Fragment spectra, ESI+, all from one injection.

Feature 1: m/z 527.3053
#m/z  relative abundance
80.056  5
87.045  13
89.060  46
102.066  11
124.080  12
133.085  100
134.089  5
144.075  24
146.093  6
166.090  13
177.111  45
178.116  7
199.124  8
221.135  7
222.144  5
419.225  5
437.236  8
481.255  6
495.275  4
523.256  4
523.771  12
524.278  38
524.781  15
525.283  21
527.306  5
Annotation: By mass alone: 144.075 C5H10N3O2+, 89.060 C4H9O2+, 87.045 C4H7O2+. Possible markers: 89.060 (polyethylene glycol unit). No formula scored well. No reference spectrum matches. Retention 3.9 min.

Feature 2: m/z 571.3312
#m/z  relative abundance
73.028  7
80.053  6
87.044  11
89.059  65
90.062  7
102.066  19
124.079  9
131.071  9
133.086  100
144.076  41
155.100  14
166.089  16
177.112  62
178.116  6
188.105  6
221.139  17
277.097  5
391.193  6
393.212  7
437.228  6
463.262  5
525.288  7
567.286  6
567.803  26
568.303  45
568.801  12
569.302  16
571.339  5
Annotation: By mass alone: 89.059 C4H9O2+, 87.044 C4H7O2+, 73.028 C3H5O2+. Possible markers: 89.059 (polyethylene glycol unit). No formula scored well. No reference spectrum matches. Retention 4.0 min.

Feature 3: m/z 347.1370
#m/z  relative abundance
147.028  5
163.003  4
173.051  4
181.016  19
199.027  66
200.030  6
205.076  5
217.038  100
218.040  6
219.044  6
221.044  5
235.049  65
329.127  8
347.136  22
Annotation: Likely metal adduct ion. Retention 2.0 min.

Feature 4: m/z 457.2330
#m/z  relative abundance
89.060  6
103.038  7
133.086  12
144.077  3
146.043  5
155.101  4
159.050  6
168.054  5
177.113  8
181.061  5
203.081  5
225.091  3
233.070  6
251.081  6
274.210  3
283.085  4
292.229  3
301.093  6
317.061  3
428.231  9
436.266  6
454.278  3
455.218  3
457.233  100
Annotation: By mass alone: 133.086 C6H13O3+, 103.038 C4H7O3+, 89.060 C4H9O2+. Possible markers: 133.086 (polyethylene glycol unit), 89.060 (polyethylene glycol unit). No formula scored well. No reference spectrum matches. Retention 3.8 min.

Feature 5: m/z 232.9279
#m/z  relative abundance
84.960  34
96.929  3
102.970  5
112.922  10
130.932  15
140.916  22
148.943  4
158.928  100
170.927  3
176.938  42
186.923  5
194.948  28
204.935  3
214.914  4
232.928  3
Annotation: Likely inorganic or metal-containing ion. Retention 0.2 min.

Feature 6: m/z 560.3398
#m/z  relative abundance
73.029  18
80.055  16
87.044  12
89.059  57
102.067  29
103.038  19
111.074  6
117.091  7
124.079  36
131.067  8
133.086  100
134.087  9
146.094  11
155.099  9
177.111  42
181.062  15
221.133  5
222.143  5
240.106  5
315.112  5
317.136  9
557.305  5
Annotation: By mass alone: 103.038 C4H7O3+, 89.059 C4H9O2+, 87.044 C4H7O2+, 73.029 C3H5O2+. Possible markers: 89.059 (polyethylene glycol unit). No formula scored well. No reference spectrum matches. Retention 4.0 min.

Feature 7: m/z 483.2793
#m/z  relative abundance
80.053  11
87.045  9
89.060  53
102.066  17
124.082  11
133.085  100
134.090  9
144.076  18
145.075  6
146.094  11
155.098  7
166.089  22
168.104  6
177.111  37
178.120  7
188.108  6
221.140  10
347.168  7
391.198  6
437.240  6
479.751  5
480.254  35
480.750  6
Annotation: By mass alone: 89.060 C4H9O2+, 87.045 C4H7O2+. Possible markers: 89.060 (polyethylene glycol unit). No formula scored well. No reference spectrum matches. Retention 3.9 min.

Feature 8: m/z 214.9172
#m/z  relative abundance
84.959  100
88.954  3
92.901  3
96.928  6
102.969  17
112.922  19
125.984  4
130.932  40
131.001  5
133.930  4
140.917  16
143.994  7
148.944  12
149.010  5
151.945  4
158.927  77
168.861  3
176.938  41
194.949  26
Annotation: Likely inorganic or metal-containing ion. Retention 0.2 min.

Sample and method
Acquired on: impact
Method: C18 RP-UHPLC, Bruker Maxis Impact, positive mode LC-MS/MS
Run type: blank
Repository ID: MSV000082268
